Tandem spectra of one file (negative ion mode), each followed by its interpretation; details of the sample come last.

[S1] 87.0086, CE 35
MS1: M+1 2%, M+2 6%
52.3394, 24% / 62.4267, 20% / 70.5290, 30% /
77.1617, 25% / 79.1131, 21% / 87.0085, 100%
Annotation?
Best ion formula, uncertain: C3H3O3-. Possibly formed in the source. Some main peaks are unassigned, so the spectrum may be mixed. Observed at 12.9 min.

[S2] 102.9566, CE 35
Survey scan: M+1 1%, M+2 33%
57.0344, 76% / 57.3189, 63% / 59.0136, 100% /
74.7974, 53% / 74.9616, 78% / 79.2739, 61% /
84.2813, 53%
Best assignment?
Reads as inorganic or metal-containing ion. A better scan would help confirm this. Observed at 12.9 min.

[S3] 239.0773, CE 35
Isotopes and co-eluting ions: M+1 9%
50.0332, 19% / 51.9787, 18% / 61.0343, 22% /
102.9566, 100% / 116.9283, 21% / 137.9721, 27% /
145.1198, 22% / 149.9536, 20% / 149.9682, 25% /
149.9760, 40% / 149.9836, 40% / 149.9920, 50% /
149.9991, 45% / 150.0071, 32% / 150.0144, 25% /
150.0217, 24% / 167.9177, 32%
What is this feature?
Best ion formula, uncertain: C8H15O8-. A better scan would help confirm this. Some main peaks are unassigned, so the spectrum may be mixed. Observed at 13.0 min.

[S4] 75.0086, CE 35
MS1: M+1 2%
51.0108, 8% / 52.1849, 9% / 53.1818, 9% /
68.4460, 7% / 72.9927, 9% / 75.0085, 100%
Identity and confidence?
Composition C2H3O3-; not identified further. A better scan would help confirm this. Observed at 13.0 min.

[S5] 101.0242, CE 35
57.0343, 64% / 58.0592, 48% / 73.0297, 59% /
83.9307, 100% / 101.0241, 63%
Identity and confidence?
Best ion formula, uncertain: C4H5O3-. The spectrum may be mixed. Observed at 13.0 min.

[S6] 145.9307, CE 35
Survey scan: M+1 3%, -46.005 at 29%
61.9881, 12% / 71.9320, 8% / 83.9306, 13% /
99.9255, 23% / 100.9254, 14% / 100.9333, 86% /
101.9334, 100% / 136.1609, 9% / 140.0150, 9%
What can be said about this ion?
Reads as inorganic or metal-containing ion. Observed at 13.0 min.

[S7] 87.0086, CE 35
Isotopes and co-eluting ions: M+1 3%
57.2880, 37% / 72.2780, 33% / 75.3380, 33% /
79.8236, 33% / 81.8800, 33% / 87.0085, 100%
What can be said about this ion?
Composition C3H3O3-; not identified further. Possibly formed in the source. Some main peaks are unassigned, so the spectrum may be mixed. Observed at 13.0 min.

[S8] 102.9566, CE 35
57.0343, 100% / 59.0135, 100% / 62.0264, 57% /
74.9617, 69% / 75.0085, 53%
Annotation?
Reads as inorganic or metal-containing ion. A better scan would help confirm this. Observed at 13.0 min.

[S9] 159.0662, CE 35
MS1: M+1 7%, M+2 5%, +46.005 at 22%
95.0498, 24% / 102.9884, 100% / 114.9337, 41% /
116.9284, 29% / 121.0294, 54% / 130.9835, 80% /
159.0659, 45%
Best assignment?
Composition C7H11O4-; not identified further. A better scan would help confirm this. Some main peaks are unassigned, so the spectrum may be mixed. Observed at 13.0 min.

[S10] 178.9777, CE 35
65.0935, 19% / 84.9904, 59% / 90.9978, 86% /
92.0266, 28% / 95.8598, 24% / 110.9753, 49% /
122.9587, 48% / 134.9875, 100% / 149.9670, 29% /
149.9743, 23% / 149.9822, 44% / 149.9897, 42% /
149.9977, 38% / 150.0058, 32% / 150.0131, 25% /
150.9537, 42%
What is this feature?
Reads as inorganic or metal-containing ion. The spectrum may be mixed. Observed at 13.0 min.

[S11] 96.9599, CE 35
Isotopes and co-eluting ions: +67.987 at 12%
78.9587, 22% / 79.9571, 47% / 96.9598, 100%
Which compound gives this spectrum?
Reads as inorganic or metal-containing ion. Observed at 13.1 min.

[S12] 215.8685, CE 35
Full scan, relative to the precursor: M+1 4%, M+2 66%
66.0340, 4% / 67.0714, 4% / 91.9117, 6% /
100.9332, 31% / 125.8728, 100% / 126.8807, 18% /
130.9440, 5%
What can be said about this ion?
Reads as inorganic or metal-containing ion. Observed at 13.1 min.

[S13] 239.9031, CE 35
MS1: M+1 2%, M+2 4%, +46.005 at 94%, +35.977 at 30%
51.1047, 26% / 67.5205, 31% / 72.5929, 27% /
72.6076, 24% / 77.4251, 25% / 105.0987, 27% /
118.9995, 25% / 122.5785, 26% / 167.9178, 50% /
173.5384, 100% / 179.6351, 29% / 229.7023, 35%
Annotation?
Reads as inorganic or metal-containing ion. A better scan would help confirm this. Observed at 13.1 min.

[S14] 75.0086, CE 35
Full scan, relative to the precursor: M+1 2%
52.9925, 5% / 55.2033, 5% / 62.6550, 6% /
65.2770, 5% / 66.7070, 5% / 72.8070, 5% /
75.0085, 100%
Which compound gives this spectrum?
Composition C2H3O3-; not identified further. A better scan would help confirm this. Observed at 13.1 min.

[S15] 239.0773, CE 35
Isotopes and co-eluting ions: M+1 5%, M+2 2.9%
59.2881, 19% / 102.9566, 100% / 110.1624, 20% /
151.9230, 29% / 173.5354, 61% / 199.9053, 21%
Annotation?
Best ion formula, uncertain: C8H15O8-. Some main peaks are unassigned, so the spectrum may be mixed. Observed at 13.1 min.

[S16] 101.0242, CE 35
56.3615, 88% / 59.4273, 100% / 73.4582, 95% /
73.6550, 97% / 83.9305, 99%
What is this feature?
Best ion formula, uncertain: C4H5O3-. A better scan would help confirm this. Some main peaks are unassigned, so the spectrum may be mixed. The spectrum may be mixed. Observed at 13.1 min.

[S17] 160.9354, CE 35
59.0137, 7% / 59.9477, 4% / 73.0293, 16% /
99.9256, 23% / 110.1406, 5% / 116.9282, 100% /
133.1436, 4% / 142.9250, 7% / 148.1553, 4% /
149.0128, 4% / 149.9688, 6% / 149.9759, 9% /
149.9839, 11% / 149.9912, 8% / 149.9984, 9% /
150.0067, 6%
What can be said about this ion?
Reads as inorganic or metal-containing ion. The spectrum may be mixed. Observed at 13.1 min.

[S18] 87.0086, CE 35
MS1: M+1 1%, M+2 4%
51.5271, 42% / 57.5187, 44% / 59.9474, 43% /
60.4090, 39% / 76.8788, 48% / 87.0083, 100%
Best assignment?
Composition C3H3O3-; not identified further. Possibly formed in the source. Some main peaks are unassigned, so the spectrum may be mixed. Observed at 13.1 min.

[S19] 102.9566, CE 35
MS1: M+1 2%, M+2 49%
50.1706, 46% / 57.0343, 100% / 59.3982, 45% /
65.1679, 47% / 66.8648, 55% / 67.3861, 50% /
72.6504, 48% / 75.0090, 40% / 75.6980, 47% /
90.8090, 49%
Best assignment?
Reads as inorganic or metal-containing ion. A better scan would help confirm this. Observed at 13.1 min.

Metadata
Sample origin: Homo sapiens
Mass spectrometer: Thermo Fusion Tribrid Orbitrap
Study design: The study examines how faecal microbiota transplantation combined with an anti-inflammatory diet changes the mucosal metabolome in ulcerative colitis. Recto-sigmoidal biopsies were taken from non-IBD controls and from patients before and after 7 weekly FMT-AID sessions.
This injection: clinical group: ulcerative colitis; material: colon biopsy; treatment: before FMT-AID; chromatography: Reversed phase; ACQUITY UPLC CSH C18 (100 x 1 mm, 1.7 um); factor: Pre-FMT
Study: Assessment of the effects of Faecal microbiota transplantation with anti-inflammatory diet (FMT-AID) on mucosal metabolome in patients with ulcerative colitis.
